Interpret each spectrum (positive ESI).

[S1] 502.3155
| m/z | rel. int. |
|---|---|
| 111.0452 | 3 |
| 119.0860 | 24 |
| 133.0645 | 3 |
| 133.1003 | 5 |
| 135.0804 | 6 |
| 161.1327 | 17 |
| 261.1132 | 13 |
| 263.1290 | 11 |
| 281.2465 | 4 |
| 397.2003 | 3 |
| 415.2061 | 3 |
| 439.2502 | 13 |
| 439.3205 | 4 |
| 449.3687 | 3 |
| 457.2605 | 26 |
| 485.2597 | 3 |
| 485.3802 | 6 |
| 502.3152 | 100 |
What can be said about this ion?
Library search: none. Candidate ion formulas, none certain: C29H44NO6+ (score 0.89, explains 81%). Top candidate: [M+H]+ of C29H43NO6. If C29H44NO6+: main product ions: 457.2605 C27H37O6+, 439.2502 C27H35O5+, 281.2465 C18H33O2+, 263.1290 C15H19O4+, 261.1132 C15H17O4+, 161.1327 C12H17+, 135.0804 C9H11O+, 133.1003 C10H13+, 133.0645 C9H9O+, 119.0860 C9H11+, 111.0452 C6H7O2+. Losses from the precursor: C2H7N to 457.2605. RT = 1.1 min

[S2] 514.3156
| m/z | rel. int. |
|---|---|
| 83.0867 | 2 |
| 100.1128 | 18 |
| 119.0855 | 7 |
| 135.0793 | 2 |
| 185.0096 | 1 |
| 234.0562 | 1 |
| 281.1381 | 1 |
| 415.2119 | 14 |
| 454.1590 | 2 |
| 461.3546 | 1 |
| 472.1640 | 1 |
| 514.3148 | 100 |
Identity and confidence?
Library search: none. Candidate ion formulas, none certain: C30H44NO6+ (score 0.62, explains 76%). If C30H44NO6+: main product ions: 415.2119 C24H31O6+, 281.1381 C15H21O5+, 119.0855 C9H11+, 100.1128 C6H14N+, 83.0867 C6H11+. RT = 0.7 min

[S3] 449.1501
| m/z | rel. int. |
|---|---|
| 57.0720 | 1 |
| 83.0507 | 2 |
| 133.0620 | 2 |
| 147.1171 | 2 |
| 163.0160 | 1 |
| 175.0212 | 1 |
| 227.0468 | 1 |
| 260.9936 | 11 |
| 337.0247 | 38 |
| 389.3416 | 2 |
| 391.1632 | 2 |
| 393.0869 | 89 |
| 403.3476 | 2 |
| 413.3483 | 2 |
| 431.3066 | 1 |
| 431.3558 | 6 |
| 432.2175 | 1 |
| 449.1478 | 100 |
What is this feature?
Best ion formula, uncertain: C19H31O8P2+. This scan alone may not settle the call. RT = 1.0 min.
Assigned peaks: 260.9936 C5H11O8P2+ (C14H20 lost) | 337.0247 C11H15O8P2+ (C8H16 lost) | 393.0869 C15H23O8P2+ (C4H8 lost) | 449.1478 precursor
Structure candidates for C19H30O8P2 [M+H]+, most likely first: CC(C)(C)c1ccc(OP2(=O)OCC3(COP(=O)(O)OC3)CO2)c(C(C)(C)C)c1: 23% | something else: 77%

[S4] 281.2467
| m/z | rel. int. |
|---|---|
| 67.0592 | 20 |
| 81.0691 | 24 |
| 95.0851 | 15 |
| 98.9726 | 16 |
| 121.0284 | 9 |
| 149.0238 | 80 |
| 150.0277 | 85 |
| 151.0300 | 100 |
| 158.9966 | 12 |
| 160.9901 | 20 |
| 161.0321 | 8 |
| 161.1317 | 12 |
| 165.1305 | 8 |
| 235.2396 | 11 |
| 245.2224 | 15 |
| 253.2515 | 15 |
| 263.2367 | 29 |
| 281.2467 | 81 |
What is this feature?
Ion formula C18H33O2+; adduct and structure open. This scan alone may not settle the call. Much of the strong signal is not assigned to this ion. RT = 1.1 min

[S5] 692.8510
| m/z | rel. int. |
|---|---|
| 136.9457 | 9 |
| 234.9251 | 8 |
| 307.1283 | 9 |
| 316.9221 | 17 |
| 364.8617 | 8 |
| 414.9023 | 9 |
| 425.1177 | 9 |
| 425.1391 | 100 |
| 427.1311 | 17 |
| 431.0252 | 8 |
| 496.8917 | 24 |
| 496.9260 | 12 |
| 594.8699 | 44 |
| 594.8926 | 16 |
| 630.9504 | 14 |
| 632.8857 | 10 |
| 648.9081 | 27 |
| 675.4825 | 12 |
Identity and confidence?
Reads as inorganic or metal-containing ion. This scan alone may not settle the call. RT = 0.5 min

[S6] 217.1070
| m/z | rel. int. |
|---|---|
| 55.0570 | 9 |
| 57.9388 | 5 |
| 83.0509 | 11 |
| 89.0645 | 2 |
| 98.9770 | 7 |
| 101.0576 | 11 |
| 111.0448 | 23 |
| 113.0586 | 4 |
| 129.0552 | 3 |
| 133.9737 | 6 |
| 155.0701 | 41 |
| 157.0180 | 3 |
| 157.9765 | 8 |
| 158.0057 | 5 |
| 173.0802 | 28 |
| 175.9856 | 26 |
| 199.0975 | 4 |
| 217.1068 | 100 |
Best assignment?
[M+H]+ of C10H16O5; best candidate, uncertain: Lactone G (AA-DEG), O=C1CCCCC(=O)OCCOCCO1. RT = 1.2 min.
Assigned peaks: 111.0448 C6H7O2+ (C4H10O3 lost) | 129.0552 C6H9O3+ (C4H8O2 lost) | 155.0701 C8H11O3+ (C2H6O2 lost) | 173.0802 C8H13O4+ (C2H4O lost) | 199.0975 C10H15O4+ (H2O lost) | 217.1068 precursor
Structure candidates, most likely first: Lactone G (AA-DEG), O=C1CCCCC(=O)OCCOCCO1 as [M+H]+: 67% | bis(2-hydroxyethyl) hexanedioate, O=C(CCCCC(=O)OCCO)OCCO as [M+H-H2O]+: 7% | something else: 26%

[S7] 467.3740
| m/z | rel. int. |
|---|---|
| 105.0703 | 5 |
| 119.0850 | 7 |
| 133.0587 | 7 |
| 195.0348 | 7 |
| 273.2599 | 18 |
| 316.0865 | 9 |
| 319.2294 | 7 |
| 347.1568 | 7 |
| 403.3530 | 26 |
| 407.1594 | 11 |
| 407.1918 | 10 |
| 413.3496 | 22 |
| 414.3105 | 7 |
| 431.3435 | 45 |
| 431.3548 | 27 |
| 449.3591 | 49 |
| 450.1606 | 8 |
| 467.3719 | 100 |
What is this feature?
Best ion formula, uncertain: C28H51O5+. This scan alone may not settle the call. RT = 1.1 min

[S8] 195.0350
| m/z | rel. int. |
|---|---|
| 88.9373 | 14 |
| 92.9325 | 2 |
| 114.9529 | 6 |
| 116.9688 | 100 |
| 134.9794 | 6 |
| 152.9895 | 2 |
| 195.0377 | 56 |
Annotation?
Reads as inorganic or metal-containing ion. RT = 1.1 min

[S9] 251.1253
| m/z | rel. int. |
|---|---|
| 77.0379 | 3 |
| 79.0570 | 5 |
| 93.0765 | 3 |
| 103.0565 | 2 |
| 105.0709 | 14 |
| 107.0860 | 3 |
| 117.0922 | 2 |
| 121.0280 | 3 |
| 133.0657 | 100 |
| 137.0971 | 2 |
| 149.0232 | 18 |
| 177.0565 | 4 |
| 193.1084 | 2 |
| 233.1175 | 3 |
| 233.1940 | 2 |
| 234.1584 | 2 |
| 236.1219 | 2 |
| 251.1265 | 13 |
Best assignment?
Likely formula C14H18O4 ([M+H]+, ion C14H19O4+). Likely class: Benzene and substituted derivatives. RT = 0.9 min.
Assigned peaks: 105.0709 C8H9+ (C6H10O4 lost) | 133.0657 C9H9O+ (C5H10O3 lost) | 149.0232 C8H5O3+ (C6H14O lost) | 251.1265 precursor

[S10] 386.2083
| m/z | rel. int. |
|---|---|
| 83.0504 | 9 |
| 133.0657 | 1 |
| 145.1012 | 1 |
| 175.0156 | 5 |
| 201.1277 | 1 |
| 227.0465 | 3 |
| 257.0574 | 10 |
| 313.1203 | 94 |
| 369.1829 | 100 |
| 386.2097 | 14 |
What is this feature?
Best ion formula, uncertain: C19H33NO5P+. RT = 0.9 min.
Assigned peaks: 83.0504 C5H7O+ | 175.0156 C6H8O4P+ | 257.0574 C11H14O5P+ (C8H19N lost) | 313.1203 C15H22O5P+ (C4H11N lost) | 369.1829 C19H30O5P+ (NH3 lost) | 386.2097 precursor

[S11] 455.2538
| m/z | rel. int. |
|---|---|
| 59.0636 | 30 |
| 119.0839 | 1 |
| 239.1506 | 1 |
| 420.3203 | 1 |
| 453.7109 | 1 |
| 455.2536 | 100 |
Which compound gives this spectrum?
Best ion formula, uncertain: C26H35N2O5+. This ion alone may not settle the call. RT = 1.0 min

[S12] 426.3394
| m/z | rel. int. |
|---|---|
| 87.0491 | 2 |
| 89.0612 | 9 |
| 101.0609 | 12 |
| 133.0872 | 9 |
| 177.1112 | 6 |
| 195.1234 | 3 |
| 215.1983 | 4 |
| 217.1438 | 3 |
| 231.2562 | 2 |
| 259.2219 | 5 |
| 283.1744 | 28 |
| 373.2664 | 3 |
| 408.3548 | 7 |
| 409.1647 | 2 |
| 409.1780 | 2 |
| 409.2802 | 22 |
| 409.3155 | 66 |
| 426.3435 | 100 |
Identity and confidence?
Best ion formula, uncertain: C21H48NO7+. This scan alone may not settle the call. RT = 0.9 min.
Assigned peaks: 101.0609 C5H9O2+ | 133.0872 C6H13O3+ | 177.1112 C8H17O4+ | 195.1234 C8H19O5+ | 217.1438 C11H21O4+ | 283.1744 C12H27O7+ (C9H21N lost) | 409.3155 C21H45O7+ (NH3 lost) | 426.3435 precursor
Structure candidates for C21H44O7 [M+NH4]+, most likely first: CCCCCCCCCOCCOCCOCCOCCOCCOCCO: 23% | something else: 77%

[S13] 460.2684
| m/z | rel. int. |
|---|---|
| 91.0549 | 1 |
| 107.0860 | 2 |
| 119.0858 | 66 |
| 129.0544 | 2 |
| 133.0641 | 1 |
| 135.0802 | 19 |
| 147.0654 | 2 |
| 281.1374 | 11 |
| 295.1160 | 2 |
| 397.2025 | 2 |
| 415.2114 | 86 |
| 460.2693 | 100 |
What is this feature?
Best ion formula, uncertain: C26H38NO6+. RT = 0.6 min.
Assigned peaks: 119.0858 C9H11+ | 135.0802 C9H11O+ | 281.1374 C15H21O5+ (C11H17NO lost) | 415.2114 C24H31O6+ (C2H7N lost) | 460.2693 precursor

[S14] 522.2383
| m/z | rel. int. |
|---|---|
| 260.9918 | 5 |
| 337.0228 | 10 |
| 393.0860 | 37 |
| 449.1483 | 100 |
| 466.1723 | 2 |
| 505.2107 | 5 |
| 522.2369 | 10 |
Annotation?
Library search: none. Candidate ion formulas, none certain: C23H40NO10S+ (score 0.21, explains 100%). RT = 0.9 min

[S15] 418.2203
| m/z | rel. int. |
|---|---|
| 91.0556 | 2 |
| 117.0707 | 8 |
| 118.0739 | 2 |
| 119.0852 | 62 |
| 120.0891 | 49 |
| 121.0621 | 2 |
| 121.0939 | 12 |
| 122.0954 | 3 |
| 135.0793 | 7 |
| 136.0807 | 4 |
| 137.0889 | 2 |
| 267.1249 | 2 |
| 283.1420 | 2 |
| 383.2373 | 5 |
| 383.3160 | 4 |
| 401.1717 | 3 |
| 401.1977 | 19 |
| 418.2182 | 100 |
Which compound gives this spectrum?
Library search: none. Formula: undetermined. Small ions: 119.0852 C9H11+, 117.0707 C9H9+. RT = 0.6 min

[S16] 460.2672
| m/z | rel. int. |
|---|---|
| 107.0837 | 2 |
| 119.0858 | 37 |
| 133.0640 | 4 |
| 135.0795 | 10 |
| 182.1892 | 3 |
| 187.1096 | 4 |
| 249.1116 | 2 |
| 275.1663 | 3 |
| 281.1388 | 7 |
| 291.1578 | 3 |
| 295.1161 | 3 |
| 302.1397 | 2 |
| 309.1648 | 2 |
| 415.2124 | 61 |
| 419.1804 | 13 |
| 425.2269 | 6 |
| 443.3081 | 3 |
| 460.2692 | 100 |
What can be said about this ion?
Likely formula C26H34O6 ([M+NH4]+, ion C26H38NO6+). This scan alone may not settle the call. RT = 1.2 min.
Assigned peaks: 119.0858 C9H11+ | 133.0640 C9H9O+ | 275.1663 C17H23O3+ (C9H15NO3 lost) | 281.1388 C15H21O5+ (C11H17NO lost) | 291.1578 C17H23O4+ (C9H15NO2 lost) | 295.1161 C15H19O6+ (C11H19N lost) | 415.2124 C24H31O6+ (C2H7N lost) | 460.2692 precursor

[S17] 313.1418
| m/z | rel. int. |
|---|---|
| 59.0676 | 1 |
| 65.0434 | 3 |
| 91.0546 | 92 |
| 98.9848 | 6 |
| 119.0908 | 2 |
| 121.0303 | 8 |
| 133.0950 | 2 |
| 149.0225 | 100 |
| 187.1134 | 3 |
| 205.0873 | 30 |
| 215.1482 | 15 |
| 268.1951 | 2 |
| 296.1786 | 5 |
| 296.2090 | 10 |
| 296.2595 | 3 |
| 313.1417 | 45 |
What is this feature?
Likely Benzyl butyl phthalate, CCCCOC(=O)c1ccccc1C(=O)OCc1ccccc1 or a close isomer (C19H20O4, [M+H]+). Likely class: Benzene and substituted derivatives. RT = 1.1 min.
Assigned peaks: 91.0546 C7H7+ | 149.0225 C8H5O3+ (C11H16O lost) | 205.0873 C12H13O3+ (C7H8O lost) | 313.1417 precursor
Structure candidates for C19H20O4 [M+H]+, most likely first: Benzyl butyl phthalate, CCCCOC(=O)c1ccccc1C(=O)OCc1ccccc1: 44% | something else: 56%

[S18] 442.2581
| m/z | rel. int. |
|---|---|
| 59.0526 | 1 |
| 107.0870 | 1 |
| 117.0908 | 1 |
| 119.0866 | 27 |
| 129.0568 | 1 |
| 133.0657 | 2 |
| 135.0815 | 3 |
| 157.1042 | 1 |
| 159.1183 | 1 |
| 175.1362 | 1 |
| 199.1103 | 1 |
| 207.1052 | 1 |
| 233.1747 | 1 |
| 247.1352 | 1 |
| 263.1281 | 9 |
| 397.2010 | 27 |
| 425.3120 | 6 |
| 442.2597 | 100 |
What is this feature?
Best ion formula, uncertain: C26H36NO5+. RT = 1.0 min.
Assigned peaks: 119.0866 C9H11+ | 133.0657 C9H9O+ | 135.0815 C9H11O+ | 263.1281 C15H19O4+ (C11H17NO lost) | 397.2010 C24H29O5+ (C2H7N lost) | 442.2597 precursor

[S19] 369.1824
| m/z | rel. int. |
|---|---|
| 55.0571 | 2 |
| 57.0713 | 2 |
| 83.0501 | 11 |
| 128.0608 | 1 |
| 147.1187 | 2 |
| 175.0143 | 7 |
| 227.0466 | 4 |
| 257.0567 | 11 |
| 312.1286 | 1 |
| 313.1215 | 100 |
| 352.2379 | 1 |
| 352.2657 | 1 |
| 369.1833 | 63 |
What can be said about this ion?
Best ion formula, uncertain: C21H25N2O4+. This scan alone may not settle the call. Much of the strong signal is not assigned to this ion. RT = 0.9 min

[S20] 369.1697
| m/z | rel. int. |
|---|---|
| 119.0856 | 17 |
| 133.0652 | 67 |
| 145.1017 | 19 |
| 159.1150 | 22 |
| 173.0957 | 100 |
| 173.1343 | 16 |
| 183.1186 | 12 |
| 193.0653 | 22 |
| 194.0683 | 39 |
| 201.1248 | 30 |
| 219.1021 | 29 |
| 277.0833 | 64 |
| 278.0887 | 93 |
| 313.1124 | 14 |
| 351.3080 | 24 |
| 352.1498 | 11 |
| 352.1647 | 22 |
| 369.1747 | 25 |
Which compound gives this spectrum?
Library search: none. Formula: undetermined. Small ions: 145.1017 C11H13+, 119.0856 C9H11+. RT = 1.0 min

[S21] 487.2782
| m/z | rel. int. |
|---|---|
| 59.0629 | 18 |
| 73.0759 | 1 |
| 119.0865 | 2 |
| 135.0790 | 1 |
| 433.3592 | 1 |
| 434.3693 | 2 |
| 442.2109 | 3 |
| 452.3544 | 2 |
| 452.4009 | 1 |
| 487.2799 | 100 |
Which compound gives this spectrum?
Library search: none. Formula: undetermined. Small ions: 119.0865 C9H11+, 73.0759 C3H9N2+. RT = 0.9 min

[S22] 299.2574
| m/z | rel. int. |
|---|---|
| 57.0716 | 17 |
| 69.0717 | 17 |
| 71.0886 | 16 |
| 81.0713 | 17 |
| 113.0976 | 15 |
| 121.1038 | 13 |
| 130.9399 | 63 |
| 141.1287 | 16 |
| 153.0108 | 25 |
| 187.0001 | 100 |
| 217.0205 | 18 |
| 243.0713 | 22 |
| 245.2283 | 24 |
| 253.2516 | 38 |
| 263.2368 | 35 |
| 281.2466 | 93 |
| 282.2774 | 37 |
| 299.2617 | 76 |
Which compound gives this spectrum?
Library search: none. Formula: undetermined. Losses from the precursor: H2O to 281.2466, 2 H2O to 263.2368, CH2O2 to 253.2516. Small ions: 141.1287 C9H17O+. RT = 1.1 min

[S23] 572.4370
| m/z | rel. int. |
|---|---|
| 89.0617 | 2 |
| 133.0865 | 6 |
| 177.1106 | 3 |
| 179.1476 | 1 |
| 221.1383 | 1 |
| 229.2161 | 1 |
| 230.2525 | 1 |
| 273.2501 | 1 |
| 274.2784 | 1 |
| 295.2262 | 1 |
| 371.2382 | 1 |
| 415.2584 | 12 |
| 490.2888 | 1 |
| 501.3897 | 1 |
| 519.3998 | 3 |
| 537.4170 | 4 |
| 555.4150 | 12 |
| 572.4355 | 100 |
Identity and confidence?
Ion formula C28H62NO10+; adduct and structure open. This scan alone may not settle the call. RT = 1.1 min

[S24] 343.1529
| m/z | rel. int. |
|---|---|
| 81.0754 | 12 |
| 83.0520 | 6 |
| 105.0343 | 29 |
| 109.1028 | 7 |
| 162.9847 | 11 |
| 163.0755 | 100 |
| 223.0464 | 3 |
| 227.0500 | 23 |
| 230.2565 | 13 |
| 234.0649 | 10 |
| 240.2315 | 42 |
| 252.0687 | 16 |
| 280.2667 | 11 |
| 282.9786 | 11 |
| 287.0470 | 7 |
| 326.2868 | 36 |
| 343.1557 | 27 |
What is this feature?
[M+H]+ of C20H22O5; best candidate, uncertain: Di(propylene glycol) dibenzoate, CC(COCC(C)OC(=O)c1ccccc1)OC(=O)c1ccccc1. RT = 1.0 min

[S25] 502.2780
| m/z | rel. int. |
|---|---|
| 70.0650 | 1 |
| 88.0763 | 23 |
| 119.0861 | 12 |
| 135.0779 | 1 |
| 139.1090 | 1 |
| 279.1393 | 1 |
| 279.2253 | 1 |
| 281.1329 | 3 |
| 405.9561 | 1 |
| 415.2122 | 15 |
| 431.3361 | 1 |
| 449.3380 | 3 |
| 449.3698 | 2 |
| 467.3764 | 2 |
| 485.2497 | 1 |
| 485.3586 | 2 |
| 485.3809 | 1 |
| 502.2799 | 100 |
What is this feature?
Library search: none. Formula: undetermined. Small ions: 119.0861 C9H11+, 88.0763 C4H10NO+, 70.0650 C4H8N+. RT = 0.7 min

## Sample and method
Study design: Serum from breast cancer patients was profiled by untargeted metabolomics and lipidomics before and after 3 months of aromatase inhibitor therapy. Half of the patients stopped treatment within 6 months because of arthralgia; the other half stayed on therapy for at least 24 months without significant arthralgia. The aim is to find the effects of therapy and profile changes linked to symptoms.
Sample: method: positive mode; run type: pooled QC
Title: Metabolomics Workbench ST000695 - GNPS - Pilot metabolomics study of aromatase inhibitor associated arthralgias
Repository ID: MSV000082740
